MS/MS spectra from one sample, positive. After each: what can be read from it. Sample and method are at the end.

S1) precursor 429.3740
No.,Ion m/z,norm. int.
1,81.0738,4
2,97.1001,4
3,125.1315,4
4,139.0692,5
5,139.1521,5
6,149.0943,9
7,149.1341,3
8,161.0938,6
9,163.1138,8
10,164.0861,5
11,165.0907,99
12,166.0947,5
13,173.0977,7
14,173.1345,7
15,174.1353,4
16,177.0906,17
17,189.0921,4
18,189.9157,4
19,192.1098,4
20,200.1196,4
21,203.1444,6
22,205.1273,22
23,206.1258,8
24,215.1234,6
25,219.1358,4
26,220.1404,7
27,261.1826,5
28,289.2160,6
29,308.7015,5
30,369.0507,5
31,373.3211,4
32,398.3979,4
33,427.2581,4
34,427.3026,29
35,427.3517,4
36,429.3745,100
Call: Ion formula C29H49O2+; adduct and structure open. This scan alone may not settle the call. (p = 0.96). tR 9.7 min.
Peak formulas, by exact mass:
97.1001: C7H13+
125.1315: C9H17+
165.0907: C10H13O2+
177.0906: C11H13O2+
189.0921: C12H13O2+
289.2160: C19H29O2+
429.3745: precursor

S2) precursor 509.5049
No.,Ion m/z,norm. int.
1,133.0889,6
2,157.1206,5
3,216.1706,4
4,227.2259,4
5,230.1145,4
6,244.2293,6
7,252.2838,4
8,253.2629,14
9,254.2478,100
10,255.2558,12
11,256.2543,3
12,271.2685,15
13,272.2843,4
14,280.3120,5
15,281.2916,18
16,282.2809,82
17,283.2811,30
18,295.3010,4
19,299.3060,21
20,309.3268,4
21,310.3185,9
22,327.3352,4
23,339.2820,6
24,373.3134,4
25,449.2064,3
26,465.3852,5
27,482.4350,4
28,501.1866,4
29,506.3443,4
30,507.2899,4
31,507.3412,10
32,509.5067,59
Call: Tentative composition C32H65N2O2+. This scan alone may not settle the call. (p = 0.80). tR 9.7 min.
Peak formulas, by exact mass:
253.2629: C16H33N2+
254.2478: C16H32NO+
299.3060: C18H39N2O+
309.3268: C20H41N2+
327.3352: C20H43N2O+
509.5067: precursor

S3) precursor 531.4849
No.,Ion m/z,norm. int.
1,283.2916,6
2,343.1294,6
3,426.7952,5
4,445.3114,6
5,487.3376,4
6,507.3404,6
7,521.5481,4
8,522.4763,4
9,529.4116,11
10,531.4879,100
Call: Tentative composition C32H64N2NaO2+. This ion alone may not settle the call. tR 9.7 min.

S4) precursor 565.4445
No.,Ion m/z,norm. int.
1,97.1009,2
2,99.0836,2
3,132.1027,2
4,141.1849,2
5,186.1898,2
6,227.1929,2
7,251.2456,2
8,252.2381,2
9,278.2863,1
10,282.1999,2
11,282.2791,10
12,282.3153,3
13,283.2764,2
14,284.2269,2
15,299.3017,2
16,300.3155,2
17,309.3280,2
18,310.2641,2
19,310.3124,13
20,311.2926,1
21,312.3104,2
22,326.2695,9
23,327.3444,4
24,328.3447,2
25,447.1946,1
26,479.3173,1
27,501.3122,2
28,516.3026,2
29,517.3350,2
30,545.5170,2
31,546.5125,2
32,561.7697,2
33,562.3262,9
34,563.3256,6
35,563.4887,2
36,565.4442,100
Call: Tentative composition C32H62NaO6+. This ion alone may not settle the call. tR 9.7 min.

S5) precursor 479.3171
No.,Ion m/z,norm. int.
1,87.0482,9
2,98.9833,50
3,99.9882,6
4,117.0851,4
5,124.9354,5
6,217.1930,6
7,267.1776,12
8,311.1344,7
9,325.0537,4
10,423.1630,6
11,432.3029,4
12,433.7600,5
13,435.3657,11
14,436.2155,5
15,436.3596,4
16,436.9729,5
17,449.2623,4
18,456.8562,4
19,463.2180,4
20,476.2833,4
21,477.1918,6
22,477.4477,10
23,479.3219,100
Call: Tentative composition C28H47O4S+. This scan alone may not settle the call. tR 9.8 min.

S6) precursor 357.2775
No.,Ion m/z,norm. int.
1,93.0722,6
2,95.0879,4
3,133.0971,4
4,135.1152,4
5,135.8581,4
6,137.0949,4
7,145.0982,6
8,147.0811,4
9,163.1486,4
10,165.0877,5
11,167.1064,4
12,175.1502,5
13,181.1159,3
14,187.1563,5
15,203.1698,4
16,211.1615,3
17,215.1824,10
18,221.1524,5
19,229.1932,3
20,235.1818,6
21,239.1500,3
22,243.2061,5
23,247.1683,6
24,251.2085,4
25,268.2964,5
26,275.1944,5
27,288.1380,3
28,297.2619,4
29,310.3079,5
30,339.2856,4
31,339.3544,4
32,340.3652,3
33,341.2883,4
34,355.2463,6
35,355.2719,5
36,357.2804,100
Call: Ion formula C24H37O2+; adduct and structure open. This scan alone may not settle the call. tR 9.8 min.

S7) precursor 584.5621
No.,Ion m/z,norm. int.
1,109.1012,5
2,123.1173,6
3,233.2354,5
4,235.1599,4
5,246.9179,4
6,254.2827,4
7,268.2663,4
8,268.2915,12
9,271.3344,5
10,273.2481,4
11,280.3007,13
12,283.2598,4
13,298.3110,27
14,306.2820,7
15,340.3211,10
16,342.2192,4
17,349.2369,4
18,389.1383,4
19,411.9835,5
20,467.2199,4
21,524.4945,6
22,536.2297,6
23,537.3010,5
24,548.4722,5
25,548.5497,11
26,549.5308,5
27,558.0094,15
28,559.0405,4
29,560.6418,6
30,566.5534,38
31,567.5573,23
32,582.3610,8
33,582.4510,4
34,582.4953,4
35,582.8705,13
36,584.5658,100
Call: Tentative formulas, best first: C36H74NO4+ 0.93. If right, neutral C36H73NO4, [M+H]+. Under C36H74NO4+: fragments: 566.5534 C36H72NO3+, 340.3211 C21H42NO2+, 298.3110 C19H40NO+, 280.3007 C19H38N+, 254.2827 C17H36N+, 123.1173 C9H15+, 109.1012 C8H13+. Mass differences fit H2O to 566.5534. tR 9.9 min.

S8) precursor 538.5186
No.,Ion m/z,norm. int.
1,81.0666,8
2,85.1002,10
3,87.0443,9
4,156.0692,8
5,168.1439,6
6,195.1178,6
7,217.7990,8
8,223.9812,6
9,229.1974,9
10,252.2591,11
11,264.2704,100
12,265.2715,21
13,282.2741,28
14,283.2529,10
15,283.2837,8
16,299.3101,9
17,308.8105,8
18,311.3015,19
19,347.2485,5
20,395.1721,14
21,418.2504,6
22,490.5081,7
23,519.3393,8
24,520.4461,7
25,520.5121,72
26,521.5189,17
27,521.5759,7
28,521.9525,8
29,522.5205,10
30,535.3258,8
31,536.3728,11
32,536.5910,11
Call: Ion formula C34H68NO3+; adduct and structure open. This scan alone may not settle the call. tR 9.9 min.

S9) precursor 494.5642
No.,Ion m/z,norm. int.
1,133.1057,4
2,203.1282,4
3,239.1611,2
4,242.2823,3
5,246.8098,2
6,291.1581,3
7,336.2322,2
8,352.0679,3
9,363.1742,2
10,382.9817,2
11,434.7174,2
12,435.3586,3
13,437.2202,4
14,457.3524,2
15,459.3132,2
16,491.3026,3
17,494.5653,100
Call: Tentative composition C34H72N+. This scan alone may not settle the call. tR 10.0 min.

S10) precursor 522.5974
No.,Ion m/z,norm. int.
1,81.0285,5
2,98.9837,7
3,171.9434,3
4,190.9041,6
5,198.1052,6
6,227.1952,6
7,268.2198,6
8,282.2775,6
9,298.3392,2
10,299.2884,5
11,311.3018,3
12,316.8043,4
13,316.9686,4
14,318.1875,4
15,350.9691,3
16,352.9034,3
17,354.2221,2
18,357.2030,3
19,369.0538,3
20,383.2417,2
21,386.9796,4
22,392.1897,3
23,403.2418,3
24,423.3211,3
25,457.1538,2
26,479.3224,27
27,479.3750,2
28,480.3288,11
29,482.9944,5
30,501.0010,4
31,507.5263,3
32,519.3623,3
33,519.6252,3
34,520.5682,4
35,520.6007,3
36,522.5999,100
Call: Tentative composition C36H76N+. tR 10.1 min.

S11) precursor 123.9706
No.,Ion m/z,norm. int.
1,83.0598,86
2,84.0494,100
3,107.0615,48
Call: Reads as inorganic or metal-containing ion. This scan alone may not settle the call. (p = 0.56). tR 10.2 min.

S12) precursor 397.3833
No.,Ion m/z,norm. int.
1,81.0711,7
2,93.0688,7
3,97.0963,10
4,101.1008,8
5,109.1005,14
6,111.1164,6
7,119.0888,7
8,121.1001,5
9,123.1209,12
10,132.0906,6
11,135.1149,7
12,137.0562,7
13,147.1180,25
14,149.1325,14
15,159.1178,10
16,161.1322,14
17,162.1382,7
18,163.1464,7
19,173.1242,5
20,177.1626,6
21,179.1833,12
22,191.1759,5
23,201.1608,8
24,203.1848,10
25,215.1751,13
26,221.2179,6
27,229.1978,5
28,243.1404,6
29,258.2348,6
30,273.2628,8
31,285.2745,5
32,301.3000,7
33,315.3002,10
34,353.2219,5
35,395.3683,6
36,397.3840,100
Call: Ion formula C29H49+; adduct and structure open. tR 10.2 min.

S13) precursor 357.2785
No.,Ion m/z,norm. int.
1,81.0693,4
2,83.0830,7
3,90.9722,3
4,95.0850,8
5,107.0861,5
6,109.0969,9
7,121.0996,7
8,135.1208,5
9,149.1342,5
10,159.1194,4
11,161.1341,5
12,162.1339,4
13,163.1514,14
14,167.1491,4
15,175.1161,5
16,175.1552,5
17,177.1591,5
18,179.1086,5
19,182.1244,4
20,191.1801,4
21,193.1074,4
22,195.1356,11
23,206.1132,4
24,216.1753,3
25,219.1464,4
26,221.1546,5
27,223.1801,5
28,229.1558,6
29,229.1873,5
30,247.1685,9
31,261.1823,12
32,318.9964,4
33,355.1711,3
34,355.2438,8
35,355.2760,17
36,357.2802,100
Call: Tentative composition C24H37O2+. tR 10.2 min.

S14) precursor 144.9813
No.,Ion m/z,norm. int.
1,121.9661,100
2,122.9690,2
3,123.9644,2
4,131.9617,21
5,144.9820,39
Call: Reads as inorganic or metal-containing ion. (p = 0.80). tR 10.3 min.

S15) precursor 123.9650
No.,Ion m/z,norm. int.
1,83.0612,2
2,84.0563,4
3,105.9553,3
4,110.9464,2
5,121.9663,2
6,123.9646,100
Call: Reads as inorganic or metal-containing ion. This scan alone may not settle the call. (p = 0.62). tR 10.3 min.

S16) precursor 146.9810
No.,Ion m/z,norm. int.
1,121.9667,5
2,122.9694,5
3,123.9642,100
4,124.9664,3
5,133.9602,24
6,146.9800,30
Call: Reads as inorganic or metal-containing ion. (p = 0.80). tR 10.3 min.

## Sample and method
Sample origin: Homo sapiens
MS platform: maXis
Study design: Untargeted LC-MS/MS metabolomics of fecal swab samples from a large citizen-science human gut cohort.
Clinical group: healthy
Material: feces
Extract: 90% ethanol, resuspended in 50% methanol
Study: AmericanGut3K dataset
Tags: Fecal
Repository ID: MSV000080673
